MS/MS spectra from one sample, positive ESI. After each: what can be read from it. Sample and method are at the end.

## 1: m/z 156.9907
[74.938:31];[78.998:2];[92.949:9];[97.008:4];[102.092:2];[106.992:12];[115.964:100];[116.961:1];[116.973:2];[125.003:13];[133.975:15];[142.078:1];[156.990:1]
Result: Reads as inorganic or metal-containing ion. This scan alone may not settle the call. Estimated probability 0.78. Elutes at 6.3 min.

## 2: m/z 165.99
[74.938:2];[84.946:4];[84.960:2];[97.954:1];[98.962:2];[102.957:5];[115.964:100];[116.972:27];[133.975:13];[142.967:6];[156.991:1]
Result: Reads as inorganic or metal-containing ion. Estimated probability 0.80. Elutes at 6.3 min.

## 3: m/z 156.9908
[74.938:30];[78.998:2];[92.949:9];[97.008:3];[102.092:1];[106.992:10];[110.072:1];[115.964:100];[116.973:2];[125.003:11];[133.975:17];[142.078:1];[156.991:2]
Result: Reads as inorganic or metal-containing ion. This scan alone may not settle the call. Estimated probability 0.78. Elutes at 6.4 min.

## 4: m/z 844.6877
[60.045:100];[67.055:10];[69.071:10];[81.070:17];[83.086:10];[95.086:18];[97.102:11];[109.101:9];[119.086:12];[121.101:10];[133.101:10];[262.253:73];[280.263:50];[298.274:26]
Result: Low-mass fragments fit 119.086 C9H11+, 109.101 C8H13+, 97.102 C7H13+, 95.086 C7H11+, 83.086 C6H11+, 81.070 C6H9+, 69.071 C5H9+, 67.055 C5H7+, 60.045 C2H6NO+. Elutes at 6.4 min.

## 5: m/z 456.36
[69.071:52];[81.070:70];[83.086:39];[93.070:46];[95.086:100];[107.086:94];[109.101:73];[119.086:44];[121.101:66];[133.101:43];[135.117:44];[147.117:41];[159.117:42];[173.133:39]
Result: Low-mass fragments fit 173.133 C13H17+, 159.117 C12H15+, 147.117 C11H15+, 135.117 C10H15+, 119.086 C9H11+, 109.101 C8H13+, 107.086 C8H11+, 95.086 C7H11+, 93.070 C7H9+, 83.086 C6H11+, 81.070 C6H9+, 69.071 C5H9+. Elutes at 6.4 min.

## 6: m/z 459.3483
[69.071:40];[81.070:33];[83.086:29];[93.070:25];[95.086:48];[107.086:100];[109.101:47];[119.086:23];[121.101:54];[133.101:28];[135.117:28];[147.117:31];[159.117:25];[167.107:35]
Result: Low-mass fragments fit 159.117 C12H15+, 147.117 C11H15+, 135.117 C10H15+, 119.086 C9H11+, 109.101 C8H13+, 107.086 C8H11+, 95.086 C7H11+, 93.070 C7H9+, 83.086 C6H11+, 81.070 C6H9+, 69.071 C5H9+. Elutes at 6.4 min.

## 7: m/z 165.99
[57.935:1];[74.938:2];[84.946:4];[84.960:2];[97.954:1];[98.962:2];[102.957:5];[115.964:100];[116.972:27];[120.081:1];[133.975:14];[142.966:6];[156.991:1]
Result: Reads as inorganic or metal-containing ion. Estimated probability 0.80. Elutes at 6.4 min.

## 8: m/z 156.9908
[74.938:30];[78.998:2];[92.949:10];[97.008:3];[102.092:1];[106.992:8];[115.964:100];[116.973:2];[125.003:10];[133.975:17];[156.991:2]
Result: Reads as inorganic or metal-containing ion. Estimated probability 0.80. Elutes at 6.4 min.

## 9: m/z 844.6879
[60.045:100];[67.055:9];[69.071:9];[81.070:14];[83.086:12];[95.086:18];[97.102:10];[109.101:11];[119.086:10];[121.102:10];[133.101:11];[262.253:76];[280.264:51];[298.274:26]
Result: Low-mass fragments fit 119.086 C9H11+, 109.101 C8H13+, 97.102 C7H13+, 95.086 C7H11+, 83.086 C6H11+, 81.070 C6H9+, 69.071 C5H9+, 67.055 C5H7+, 60.045 C2H6NO+. Elutes at 6.4 min.

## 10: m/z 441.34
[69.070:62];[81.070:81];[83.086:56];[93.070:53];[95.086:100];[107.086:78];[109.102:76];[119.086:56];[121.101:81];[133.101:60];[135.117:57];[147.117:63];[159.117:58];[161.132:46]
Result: Low-mass fragments fit 161.132 C12H17+, 159.117 C12H15+, 147.117 C11H15+, 135.117 C10H15+, 119.086 C9H11+, 109.102 C8H13+, 107.086 C8H11+, 95.086 C7H11+, 93.070 C7H9+, 83.086 C6H11+, 81.070 C6H9+, 69.070 C5H9+. Elutes at 6.4 min.

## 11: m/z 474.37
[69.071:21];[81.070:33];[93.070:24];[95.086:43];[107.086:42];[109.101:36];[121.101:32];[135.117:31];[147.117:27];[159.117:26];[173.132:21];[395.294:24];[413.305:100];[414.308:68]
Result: Low-mass fragments fit 173.132 C13H17+, 159.117 C12H15+, 147.117 C11H15+, 135.117 C10H15+, 109.101 C8H13+, 107.086 C8H11+, 95.086 C7H11+, 93.070 C7H9+, 81.070 C6H9+, 69.071 C5H9+. Elutes at 6.4 min.

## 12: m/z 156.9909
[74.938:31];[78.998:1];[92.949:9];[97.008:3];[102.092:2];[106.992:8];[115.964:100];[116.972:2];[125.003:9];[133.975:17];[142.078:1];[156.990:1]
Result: Reads as inorganic or metal-containing ion. Estimated probability 0.80. Elutes at 6.5 min.

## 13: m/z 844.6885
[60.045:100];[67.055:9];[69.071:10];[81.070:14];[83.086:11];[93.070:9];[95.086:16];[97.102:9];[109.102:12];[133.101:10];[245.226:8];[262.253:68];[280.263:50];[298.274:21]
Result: Low-mass fragments fit 109.102 C8H13+, 97.102 C7H13+, 95.086 C7H11+, 93.070 C7H9+, 83.086 C6H11+, 81.070 C6H9+, 69.071 C5H9+, 67.055 C5H7+, 60.045 C2H6NO+. Elutes at 6.5 min.

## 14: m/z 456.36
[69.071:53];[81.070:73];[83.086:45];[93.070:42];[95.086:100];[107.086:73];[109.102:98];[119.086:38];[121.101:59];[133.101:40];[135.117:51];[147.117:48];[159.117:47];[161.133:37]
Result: Low-mass fragments fit 161.133 C12H17+, 159.117 C12H15+, 147.117 C11H15+, 135.117 C10H15+, 119.086 C9H11+, 109.102 C8H13+, 107.086 C8H11+, 95.086 C7H11+, 93.070 C7H9+, 83.086 C6H11+, 81.070 C6H9+, 69.071 C5H9+. Elutes at 6.5 min.

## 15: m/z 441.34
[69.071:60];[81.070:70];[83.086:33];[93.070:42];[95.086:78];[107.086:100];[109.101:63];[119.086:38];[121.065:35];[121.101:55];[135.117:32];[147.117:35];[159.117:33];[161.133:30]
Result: Low-mass fragments fit 161.133 C12H17+, 159.117 C12H15+, 147.117 C11H15+, 135.117 C10H15+, 121.065 C8H9O+, 119.086 C9H11+, 109.101 C8H13+, 107.086 C8H11+, 95.086 C7H11+, 93.070 C7H9+, 83.086 C6H11+, 81.070 C6H9+, 69.071 C5H9+. Elutes at 6.5 min.

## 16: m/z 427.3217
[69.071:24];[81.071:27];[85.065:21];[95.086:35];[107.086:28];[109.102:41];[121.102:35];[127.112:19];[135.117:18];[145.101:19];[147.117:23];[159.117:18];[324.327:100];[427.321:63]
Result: Low-mass fragments fit 159.117 C12H15+, 147.117 C11H15+, 145.101 C11H13+, 135.117 C10H15+, 127.112 C8H15O+, 109.102 C8H13+, 107.086 C8H11+, 95.086 C7H11+, 85.065 C5H9O+, 81.071 C6H9+, 69.071 C5H9+. Elutes at 6.5 min.

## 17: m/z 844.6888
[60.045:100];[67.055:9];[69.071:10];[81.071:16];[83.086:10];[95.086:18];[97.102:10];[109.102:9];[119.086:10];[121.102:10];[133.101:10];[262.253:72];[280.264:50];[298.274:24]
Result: Low-mass fragments fit 119.086 C9H11+, 109.102 C8H13+, 97.102 C7H13+, 95.086 C7H11+, 83.086 C6H11+, 81.071 C6H9+, 69.071 C5H9+, 67.055 C5H7+, 60.045 C2H6NO+. Elutes at 6.5 min.

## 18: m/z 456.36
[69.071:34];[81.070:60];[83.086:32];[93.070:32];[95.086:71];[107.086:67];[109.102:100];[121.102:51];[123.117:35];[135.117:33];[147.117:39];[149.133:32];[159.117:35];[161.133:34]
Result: Low-mass fragments fit 161.133 C12H17+, 159.117 C12H15+, 149.133 C11H17+, 147.117 C11H15+, 135.117 C10H15+, 123.117 C9H15+, 109.102 C8H13+, 107.086 C8H11+, 95.086 C7H11+, 93.070 C7H9+, 83.086 C6H11+, 81.070 C6H9+, 69.071 C5H9+. Elutes at 6.5 min.

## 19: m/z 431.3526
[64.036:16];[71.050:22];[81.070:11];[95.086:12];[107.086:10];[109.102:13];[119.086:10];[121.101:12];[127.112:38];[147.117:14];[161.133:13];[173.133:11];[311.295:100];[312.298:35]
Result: Low-mass fragments fit 173.133 C13H17+, 161.133 C12H17+, 147.117 C11H15+, 127.112 C8H15O+, 119.086 C9H11+, 109.102 C8H13+, 107.086 C8H11+, 95.086 C7H11+, 81.070 C6H9+, 71.050 C4H7O+. Elutes at 6.5 min.

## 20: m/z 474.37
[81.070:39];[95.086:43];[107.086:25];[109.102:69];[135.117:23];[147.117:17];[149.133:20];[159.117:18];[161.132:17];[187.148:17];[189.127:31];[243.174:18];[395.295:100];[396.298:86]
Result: Low-mass fragments fit 161.132 C12H17+, 159.117 C12H15+, 149.133 C11H17+, 147.117 C11H15+, 135.117 C10H15+, 109.102 C8H13+, 107.086 C8H11+, 95.086 C7H11+, 81.070 C6H9+. Elutes at 6.6 min.

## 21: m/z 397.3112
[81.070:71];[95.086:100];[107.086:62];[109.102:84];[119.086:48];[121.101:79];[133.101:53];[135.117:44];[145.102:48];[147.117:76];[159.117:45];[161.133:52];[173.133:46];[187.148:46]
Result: Low-mass fragments fit 173.133 C13H17+, 161.133 C12H17+, 159.117 C12H15+, 147.117 C11H15+, 145.102 C11H13+, 135.117 C10H15+, 119.086 C9H11+, 109.102 C8H13+, 107.086 C8H11+, 95.086 C7H11+, 81.070 C6H9+. Elutes at 6.6 min.

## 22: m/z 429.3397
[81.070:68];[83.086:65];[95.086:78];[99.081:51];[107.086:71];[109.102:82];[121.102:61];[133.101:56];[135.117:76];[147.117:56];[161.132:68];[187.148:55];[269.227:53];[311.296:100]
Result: Low-mass fragments fit 161.132 C12H17+, 147.117 C11H15+, 135.117 C10H15+, 109.102 C8H13+, 107.086 C8H11+, 99.081 C6H11O+, 95.086 C7H11+, 83.086 C6H11+, 81.070 C6H9+. Elutes at 6.6 min.

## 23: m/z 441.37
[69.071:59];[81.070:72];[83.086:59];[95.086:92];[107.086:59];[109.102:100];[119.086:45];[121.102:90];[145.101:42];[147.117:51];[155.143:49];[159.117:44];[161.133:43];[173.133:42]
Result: Low-mass fragments fit 173.133 C13H17+, 161.133 C12H17+, 159.117 C12H15+, 155.143 C10H19O+, 147.117 C11H15+, 145.101 C11H13+, 119.086 C9H11+, 109.102 C8H13+, 107.086 C8H11+, 95.086 C7H11+, 83.086 C6H11+, 81.070 C6H9+, 69.071 C5H9+. Elutes at 6.6 min.

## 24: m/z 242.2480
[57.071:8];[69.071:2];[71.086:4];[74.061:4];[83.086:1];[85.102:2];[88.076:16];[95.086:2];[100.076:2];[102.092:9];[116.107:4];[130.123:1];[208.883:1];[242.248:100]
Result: Low-mass fragments fit 130.123 C7H16NO+, 116.107 C6H14NO+, 102.092 C5H12NO+, 100.076 C5H10NO+, 88.076 C4H10NO+, 85.102 C6H13+, 83.086 C6H11+, 74.061 C3H8NO+, 71.086 C5H11+, 69.071 C5H9+, 57.071 C4H9+. Elutes at 6.6 min.

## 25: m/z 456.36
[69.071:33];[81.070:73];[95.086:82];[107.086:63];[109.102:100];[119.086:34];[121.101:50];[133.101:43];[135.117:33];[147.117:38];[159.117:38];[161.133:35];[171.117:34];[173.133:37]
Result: Low-mass fragments fit 173.133 C13H17+, 171.117 C13H15+, 161.133 C12H17+, 159.117 C12H15+, 147.117 C11H15+, 135.117 C10H15+, 119.086 C9H11+, 109.102 C8H13+, 107.086 C8H11+, 95.086 C7H11+, 81.070 C6H9+, 69.071 C5H9+. Elutes at 6.6 min.

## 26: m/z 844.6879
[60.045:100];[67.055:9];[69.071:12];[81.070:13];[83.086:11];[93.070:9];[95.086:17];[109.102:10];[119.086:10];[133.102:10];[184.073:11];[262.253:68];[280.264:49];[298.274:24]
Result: Low-mass fragments fit 119.086 C9H11+, 109.102 C8H13+, 95.086 C7H11+, 93.070 C7H9+, 83.086 C6H11+, 81.070 C6H9+, 69.071 C5H9+, 67.055 C5H7+, 60.045 C2H6NO+. Elutes at 6.6 min.

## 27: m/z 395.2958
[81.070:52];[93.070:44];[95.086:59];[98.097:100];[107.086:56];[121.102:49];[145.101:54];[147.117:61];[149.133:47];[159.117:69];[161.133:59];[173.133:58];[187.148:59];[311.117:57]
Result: Low-mass fragments fit 173.133 C13H17+, 161.133 C12H17+, 159.117 C12H15+, 149.133 C11H17+, 147.117 C11H15+, 145.101 C11H13+, 107.086 C8H11+, 98.097 C6H12N+, 95.086 C7H11+, 93.070 C7H9+, 81.070 C6H9+. Elutes at 6.6 min.

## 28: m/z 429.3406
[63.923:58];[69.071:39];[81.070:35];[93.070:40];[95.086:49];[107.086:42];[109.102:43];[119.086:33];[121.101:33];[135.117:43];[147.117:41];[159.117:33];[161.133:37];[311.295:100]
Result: Low-mass fragments fit 161.133 C12H17+, 159.117 C12H15+, 147.117 C11H15+, 135.117 C10H15+, 119.086 C9H11+, 109.102 C8H13+, 107.086 C8H11+, 95.086 C7H11+, 93.070 C7H9+, 81.070 C6H9+, 69.071 C5H9+. Elutes at 6.6 min.

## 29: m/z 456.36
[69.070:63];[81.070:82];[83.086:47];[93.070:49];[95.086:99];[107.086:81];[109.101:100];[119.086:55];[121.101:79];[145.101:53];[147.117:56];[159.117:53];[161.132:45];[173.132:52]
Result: Low-mass fragments fit 173.132 C13H17+, 161.132 C12H17+, 159.117 C12H15+, 147.117 C11H15+, 145.101 C11H13+, 119.086 C9H11+, 109.101 C8H13+, 107.086 C8H11+, 95.086 C7H11+, 93.070 C7H9+, 83.086 C6H11+, 81.070 C6H9+, 69.070 C5H9+. Elutes at 6.7 min.

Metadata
Sample origin: Euphorbiaceae
Instrument: Q-Exactive Plus
Preparation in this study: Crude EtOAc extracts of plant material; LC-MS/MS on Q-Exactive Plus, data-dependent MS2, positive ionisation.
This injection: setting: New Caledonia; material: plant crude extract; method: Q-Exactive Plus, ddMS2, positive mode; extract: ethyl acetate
Data set: New Caledonian Euphorbiaceae part2
Accession: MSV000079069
